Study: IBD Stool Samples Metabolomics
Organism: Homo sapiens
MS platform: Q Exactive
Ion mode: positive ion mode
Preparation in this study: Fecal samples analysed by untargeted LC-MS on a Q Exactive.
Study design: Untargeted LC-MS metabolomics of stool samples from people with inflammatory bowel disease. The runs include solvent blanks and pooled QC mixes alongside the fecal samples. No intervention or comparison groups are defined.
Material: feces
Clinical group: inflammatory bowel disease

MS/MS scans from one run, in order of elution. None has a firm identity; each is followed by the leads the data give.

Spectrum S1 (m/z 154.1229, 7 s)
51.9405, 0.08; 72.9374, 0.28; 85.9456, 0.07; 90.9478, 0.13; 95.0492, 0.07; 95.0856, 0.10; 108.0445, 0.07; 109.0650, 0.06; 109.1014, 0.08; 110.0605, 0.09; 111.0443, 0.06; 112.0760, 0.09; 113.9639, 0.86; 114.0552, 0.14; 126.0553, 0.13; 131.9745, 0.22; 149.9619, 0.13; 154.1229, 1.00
Tentative composition C9H16NO+. This scan alone may not settle the call. Some main peaks are unassigned, so the spectrum may be mixed.

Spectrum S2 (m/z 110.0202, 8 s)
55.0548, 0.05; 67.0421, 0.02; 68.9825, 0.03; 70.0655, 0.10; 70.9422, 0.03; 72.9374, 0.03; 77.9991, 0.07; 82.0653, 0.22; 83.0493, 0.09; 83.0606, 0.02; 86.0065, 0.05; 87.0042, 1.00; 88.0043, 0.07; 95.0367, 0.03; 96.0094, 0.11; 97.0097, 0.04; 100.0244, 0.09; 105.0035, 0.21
Likely magnesium adduct ion: MgC2H4N3O+.

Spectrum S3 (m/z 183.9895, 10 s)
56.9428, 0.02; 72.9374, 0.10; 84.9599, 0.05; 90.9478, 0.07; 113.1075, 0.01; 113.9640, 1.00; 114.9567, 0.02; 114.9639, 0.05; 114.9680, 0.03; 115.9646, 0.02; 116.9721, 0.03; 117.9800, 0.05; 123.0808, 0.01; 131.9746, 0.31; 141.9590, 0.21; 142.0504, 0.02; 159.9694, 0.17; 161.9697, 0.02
Reads as inorganic or metal-containing ion.

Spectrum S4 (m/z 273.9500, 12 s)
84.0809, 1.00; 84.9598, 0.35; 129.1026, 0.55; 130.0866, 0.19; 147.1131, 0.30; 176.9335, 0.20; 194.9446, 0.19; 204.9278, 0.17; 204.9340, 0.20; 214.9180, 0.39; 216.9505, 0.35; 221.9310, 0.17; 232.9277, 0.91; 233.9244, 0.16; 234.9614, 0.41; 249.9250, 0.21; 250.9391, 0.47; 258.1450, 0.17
Reads as inorganic or metal-containing ion. This scan alone may not settle the call.

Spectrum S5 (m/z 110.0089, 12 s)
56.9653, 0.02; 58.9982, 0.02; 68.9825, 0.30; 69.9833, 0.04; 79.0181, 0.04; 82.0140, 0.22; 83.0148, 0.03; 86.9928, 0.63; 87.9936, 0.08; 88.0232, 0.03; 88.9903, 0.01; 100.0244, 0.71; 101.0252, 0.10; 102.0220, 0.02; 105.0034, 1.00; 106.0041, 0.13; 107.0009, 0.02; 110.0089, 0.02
Likely magnesium adduct ion: MgC3H4NO2+.

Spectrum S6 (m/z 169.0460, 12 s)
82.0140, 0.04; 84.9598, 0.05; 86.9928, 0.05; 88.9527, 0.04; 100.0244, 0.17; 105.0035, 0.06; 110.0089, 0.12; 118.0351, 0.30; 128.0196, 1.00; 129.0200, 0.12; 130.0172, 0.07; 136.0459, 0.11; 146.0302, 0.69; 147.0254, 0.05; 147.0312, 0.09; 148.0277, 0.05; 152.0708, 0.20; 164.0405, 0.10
Likely magnesium adduct ion: MgC5H9N2O3+. This scan alone may not settle the call.

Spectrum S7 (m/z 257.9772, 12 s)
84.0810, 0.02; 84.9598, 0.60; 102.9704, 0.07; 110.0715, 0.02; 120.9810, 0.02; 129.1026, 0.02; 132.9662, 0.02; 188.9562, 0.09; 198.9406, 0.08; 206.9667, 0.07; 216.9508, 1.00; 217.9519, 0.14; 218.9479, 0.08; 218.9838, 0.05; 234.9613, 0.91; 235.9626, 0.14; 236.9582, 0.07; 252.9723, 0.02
Reads as inorganic or metal-containing ion.

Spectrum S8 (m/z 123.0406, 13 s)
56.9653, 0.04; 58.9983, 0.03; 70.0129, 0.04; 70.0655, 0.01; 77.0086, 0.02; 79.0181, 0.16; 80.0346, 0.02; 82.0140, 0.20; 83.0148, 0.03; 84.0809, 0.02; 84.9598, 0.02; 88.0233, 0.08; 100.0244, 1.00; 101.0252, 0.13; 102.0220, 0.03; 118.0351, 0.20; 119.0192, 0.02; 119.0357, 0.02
Likely magnesium adduct ion: MgC4H7N2O+.

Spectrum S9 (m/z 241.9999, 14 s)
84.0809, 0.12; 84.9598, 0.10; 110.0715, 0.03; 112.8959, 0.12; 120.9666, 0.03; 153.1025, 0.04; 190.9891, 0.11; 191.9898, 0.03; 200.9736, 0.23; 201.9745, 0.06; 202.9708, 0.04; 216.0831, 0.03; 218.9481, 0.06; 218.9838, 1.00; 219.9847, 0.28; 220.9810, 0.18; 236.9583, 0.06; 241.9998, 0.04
Reads as inorganic or metal-containing ion.

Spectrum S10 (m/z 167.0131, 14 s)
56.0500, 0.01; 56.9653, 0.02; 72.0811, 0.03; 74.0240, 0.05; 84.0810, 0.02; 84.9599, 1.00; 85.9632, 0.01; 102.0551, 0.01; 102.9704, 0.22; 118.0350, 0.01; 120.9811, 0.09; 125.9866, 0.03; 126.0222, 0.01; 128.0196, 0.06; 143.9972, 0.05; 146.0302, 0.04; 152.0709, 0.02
Reads as inorganic or metal-containing ion.

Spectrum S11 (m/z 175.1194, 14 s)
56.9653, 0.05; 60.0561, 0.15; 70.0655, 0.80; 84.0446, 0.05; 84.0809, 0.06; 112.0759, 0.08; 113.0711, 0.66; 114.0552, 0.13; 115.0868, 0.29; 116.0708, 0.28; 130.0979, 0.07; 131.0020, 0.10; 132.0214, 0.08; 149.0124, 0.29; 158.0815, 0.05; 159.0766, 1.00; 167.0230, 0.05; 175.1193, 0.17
[M+H]+ of C6H14N4O2, probably Arginine, NC(N)=NCCCC(N)C(=O)O. Class: Carboxylic acids and derivatives.
Fragment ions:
  m/z 175.1193 C6H15N4O2+ (precursor)
  m/z 130.0979 C5H12N3O+ loss of CH3NO
  m/z 116.0708 C5H10NO2+ (*CCCC(N)C(=O)O)
  m/z 115.0868 C5H11N2O+ loss of CH4N2O
  m/z 114.0552 C5H8NO2+ loss of CH7N3
  m/z 113.0711 C5H9N2O+ loss of CH6N2O
  m/z 84.0809 C5H10N+ loss of CH5N3O2
  m/z 84.0446 C4H6NO+ loss of C2H9N3O
  m/z 70.0655 C4H8N+
Ranked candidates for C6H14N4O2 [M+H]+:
  Arginine, NC(N)=NCCCC(N)C(=O)O (88%)
  not listed (12%)

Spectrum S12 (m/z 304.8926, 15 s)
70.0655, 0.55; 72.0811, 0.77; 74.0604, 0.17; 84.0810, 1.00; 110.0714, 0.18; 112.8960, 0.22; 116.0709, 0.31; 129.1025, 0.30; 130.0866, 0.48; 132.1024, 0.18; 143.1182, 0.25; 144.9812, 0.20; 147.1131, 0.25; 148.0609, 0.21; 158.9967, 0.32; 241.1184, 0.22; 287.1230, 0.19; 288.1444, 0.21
Reads as inorganic or metal-containing ion. This scan alone may not settle the call.

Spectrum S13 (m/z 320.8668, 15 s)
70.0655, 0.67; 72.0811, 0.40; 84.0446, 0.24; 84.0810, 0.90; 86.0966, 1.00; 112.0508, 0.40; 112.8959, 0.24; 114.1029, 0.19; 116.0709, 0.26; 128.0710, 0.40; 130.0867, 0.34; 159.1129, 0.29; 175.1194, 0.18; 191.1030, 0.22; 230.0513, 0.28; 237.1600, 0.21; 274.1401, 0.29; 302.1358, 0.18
Reads as inorganic or metal-containing ion. This scan alone may not settle the call.

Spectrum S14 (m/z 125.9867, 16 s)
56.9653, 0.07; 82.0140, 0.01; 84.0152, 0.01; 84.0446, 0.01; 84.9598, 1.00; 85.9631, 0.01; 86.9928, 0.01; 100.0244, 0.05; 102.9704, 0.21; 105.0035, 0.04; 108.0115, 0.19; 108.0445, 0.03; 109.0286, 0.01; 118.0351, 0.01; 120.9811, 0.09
Likely calcium adduct ion: CaC3H4NO2+.

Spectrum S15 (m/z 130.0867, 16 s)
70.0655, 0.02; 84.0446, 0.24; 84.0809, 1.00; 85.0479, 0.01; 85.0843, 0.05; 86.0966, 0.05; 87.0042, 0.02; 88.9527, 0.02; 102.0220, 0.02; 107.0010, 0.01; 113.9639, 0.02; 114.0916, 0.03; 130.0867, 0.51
Tentatively Pipecolic acid, O=C(O)C1CCCCN1 (C6H11NO2, [M+H]+). Class: Carboxylic acids and derivatives.
Fragment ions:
  m/z 130.0867 C6H12NO2+ (precursor)
  m/z 86.0966 C5H12N+ loss of CO2
  m/z 84.0809 C5H10N+ loss of CH2O2
  m/z 84.0446 C4H6NO+ loss of C2H6O
Ranked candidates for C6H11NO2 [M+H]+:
  Pipecolic acid, O=C(O)C1CCCCN1 (69%)
  not listed (31%)

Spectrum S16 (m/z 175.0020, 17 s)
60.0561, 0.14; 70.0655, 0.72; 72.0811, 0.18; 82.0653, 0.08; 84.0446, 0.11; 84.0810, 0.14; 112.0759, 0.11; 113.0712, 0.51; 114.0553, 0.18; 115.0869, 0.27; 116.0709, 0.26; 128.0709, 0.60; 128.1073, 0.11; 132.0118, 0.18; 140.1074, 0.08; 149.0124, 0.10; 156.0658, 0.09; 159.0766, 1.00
No annotation.

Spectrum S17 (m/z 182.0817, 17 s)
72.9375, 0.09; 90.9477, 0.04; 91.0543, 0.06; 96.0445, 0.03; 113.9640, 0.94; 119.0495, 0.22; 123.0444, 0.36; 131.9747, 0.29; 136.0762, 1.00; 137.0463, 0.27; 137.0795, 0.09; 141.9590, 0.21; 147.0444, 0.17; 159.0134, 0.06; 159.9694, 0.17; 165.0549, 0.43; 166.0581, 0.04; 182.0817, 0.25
[M+H]+ of C9H11NO3, probably Tyrosine, NC(Cc1ccc(O)cc1)C(=O)O. Class: Carboxylic acids and derivatives.
Fragment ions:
  m/z 182.0817 C9H12NO3+ (precursor)
  m/z 165.0549 C9H9O3+ loss of NH3
  m/z 147.0444 C9H7O2+ loss of H2O + NH3
  m/z 136.0762 C8H10NO+ tyrosine immonium
  m/z 123.0444 C7H7O2+ loss of C2H5NO
  m/z 119.0495 C8H7O+ loss of CH5NO2
  m/z 91.0543 C7H7+ benzyl/tropylium
Ranked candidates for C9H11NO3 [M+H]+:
  Tyrosine, NC(Cc1ccc(O)cc1)C(=O)O (79%)
  not listed (21%)

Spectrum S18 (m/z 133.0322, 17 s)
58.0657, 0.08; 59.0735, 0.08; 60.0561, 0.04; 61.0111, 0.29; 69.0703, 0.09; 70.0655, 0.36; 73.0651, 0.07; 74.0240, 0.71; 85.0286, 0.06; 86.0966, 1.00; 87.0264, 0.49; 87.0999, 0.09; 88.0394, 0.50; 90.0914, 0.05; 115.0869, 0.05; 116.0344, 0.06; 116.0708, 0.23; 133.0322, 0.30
Neutral losses: CH2O2 to 87.0264. Low-mass fragments fit 85.0286 C4H5O2+, 73.0651 C4H9O+, 69.0703 C5H9+.

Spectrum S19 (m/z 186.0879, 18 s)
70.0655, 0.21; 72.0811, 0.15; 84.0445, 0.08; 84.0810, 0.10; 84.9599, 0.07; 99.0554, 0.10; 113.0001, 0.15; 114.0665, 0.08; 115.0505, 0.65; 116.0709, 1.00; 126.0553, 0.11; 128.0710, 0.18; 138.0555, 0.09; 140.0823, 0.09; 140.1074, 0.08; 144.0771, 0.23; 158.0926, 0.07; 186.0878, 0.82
Tentative composition C7H12N3O3+.
Fragment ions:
  m/z 186.0878 C7H12N3O3+ (precursor)
  m/z 158.0926 C6H12N3O2+ loss of CO
  m/z 144.0771 C5H10N3O2+ loss of C2H2O
  m/z 140.0823 C6H10N3O+ loss of CH2O2
  m/z 128.0710 C6H10NO2+ loss of CH2N2O
  m/z 126.0553 C6H8NO2+ loss of CH4N2O
  m/z 116.0709 C5H10NO2+ loss of C2H2N2O
  m/z 115.0505 C4H7N2O2+ loss of C3H5NO
  m/z 114.0665 C4H8N3O+ loss of C3H4O2
  m/z 99.0554 C4H7N2O+ loss of C3H5NO2
  m/z 84.0810 C5H10N+
  m/z 84.0445 C4H6NO+
  m/z 72.0811 C4H10N+
  m/z 70.0655 C4H8N+
Ranked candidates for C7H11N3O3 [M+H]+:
  N=C(N)C(=O)N1CCCC1C(=O)O (in silico) (11%)
  not listed (89%)

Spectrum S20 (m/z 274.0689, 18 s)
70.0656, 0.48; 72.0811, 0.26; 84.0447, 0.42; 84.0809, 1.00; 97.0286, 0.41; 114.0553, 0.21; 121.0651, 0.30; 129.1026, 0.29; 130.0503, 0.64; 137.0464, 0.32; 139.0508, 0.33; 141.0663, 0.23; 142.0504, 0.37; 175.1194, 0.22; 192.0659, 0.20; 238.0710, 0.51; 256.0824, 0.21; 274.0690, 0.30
[M+K]+ of C9H17NO6; a weak lead is Methyl 2-acetamido-2-deoxy-glucopyranoside, COC1OC(CO)C(O)C(O)C1NC(C)=O or something close to it. This ion alone may not settle the call.
Fragment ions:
  m/z 274.0690 C9H17KNO6+ (precursor)
  m/z 142.0504 C6H8NO3+
  m/z 130.0503 C5H8NO3+
  m/z 121.0651 C8H9O+
  m/z 114.0553 C5H8NO2+
  m/z 97.0286 C5H5O2+
  m/z 84.0809 C5H10N+
  m/z 84.0447 C4H6NO+
  m/z 72.0811 C4H10N+
  m/z 70.0656 C4H8N+

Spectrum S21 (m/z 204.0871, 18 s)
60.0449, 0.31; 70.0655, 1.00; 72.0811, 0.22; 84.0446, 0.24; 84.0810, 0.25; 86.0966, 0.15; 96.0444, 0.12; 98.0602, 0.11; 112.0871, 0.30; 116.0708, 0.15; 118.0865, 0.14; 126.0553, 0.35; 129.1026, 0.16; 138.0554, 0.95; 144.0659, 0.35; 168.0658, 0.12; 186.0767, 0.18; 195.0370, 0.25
[M+H-H2O]+ of C8H15NO6; probably N-acetylglucosamine, CC(=O)NC1C(O)OC(CO)C(O)C1O or a near isomer. Class: Organooxygen compounds.
Fragment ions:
  m/z 186.0767 C8H12NO4+ loss of H2O
  m/z 168.0658 C8H10NO3+ loss of 2 H2O
  m/z 144.0659 C6H10NO3+ loss of C2H4O2
  m/z 138.0554 C7H8NO2+ loss of CH6O3
  m/z 126.0553 C6H8NO2+ loss of C2H6O3
  m/z 118.0865 C5H12NO2+ loss of C3H2O3
  m/z 116.0708 C5H10NO2+ loss of C3H4O3
  m/z 98.0602 C5H8NO+
  m/z 96.0444 C5H6NO+
  m/z 86.0966 C5H12N+
  m/z 84.0810 C5H10N+
  m/z 84.0446 C4H6NO+
  m/z 72.0811 C4H10N+
  m/z 70.0655 C4H8N+
  m/z 60.0449 C2H6NO+
Ranked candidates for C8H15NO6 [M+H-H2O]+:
  N-acetylglucosamine, CC(=O)NC1C(O)OC(CO)C(O)C1O (37%)
  N-Acetyl-D-Mannosamine, CC(=O)NC(C=O)C(O)C(O)C(O)CO (5%)
  CC(=O)NC1C(O)C(O)OC(CO)C1O (4%)
  not listed (54%)

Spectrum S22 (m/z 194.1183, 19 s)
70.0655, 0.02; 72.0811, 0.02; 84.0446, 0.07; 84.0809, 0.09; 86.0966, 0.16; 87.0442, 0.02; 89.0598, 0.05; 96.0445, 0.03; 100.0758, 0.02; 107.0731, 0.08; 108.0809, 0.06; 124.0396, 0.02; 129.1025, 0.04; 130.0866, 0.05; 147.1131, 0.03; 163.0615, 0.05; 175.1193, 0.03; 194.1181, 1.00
Likely formula C11H15NO2 ([M+H]+, ion C11H16NO2+).
Fragment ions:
  m/z 194.1181 C11H16NO2+ (precursor)
  m/z 130.0866 C6H12NO2+ loss of C5H4
  m/z 124.0396 C6H6NO2+ loss of C5H10
  m/z 108.0809 C7H10N+ loss of C4H6O2
  m/z 107.0731 C7H9N+•
  m/z 100.0758 C5H10NO+ loss of C6H6O
  m/z 96.0445 C5H6NO+ loss of C6H10O
  m/z 87.0442 C4H7O2+
  m/z 86.0966 C5H12N+
  m/z 84.0809 C5H10N+
  m/z 84.0446 C4H6NO+
  m/z 72.0811 C4H10N+
  m/z 70.0655 C4H8N+

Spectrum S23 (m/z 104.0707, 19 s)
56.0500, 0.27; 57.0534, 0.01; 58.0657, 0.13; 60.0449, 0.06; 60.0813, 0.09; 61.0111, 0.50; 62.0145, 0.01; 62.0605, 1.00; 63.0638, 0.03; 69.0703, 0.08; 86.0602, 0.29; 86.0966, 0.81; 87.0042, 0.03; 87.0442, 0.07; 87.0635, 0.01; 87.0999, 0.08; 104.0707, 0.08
[M+H]+ of C4H9NO2, probably N-(2-Hydroxyethyl)acetamide, CC(=O)NCCO.
Fragment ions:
  m/z 104.0707 C4H10NO2+ (precursor)
  m/z 87.0442 C4H7O2+ loss of NH3
  m/z 86.0602 C4H8NO+ loss of H2O
  m/z 62.0605 C2H8NO+ loss of C2H2O
  m/z 60.0813 C3H10N+ loss of CO2
  m/z 60.0449 C2H6NO+ loss of C2H4O
  m/z 58.0657 C3H8N+ loss of CH2O2
  m/z 56.0500 C3H6N+ loss of CH4O2
Ranked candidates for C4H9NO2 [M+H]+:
  N-(2-Hydroxyethyl)acetamide, CC(=O)NCCO (72%)
  2-aminoethyl Acetate, CC(=O)OCCN (4%)
  not listed (24%)

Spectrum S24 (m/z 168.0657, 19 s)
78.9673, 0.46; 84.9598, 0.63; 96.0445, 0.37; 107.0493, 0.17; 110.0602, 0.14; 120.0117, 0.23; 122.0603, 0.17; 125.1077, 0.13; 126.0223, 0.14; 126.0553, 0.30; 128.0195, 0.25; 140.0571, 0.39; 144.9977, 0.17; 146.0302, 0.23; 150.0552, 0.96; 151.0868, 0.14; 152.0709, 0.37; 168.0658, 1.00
The ion is C8H10NO3+. Possibly formed in the source.

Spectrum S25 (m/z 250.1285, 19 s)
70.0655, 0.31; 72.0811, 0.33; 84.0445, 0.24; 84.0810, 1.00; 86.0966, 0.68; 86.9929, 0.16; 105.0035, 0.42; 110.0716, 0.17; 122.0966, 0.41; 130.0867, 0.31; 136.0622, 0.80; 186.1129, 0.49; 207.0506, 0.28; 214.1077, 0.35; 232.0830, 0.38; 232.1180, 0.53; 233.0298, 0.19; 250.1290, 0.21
The ion is C10H20NO6+. This scan alone may not settle the call.
Fragment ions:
  m/z 250.1290 C10H20NO6+ (precursor)
  m/z 232.1180 C10H18NO5+ loss of H2O
  m/z 214.1077 C10H16NO4+ loss of 2 H2O
  m/z 186.1129 C9H16NO3+ loss of CH2O2 + H2O
  m/z 130.0867 C6H12NO2+
  m/z 122.0966 C8H12N+
  m/z 86.0966 C5H12N+
  m/z 84.0810 C5H10N+
  m/z 84.0445 C4H6NO+
  m/z 72.0811 C4H10N+
  m/z 70.0655 C4H8N+
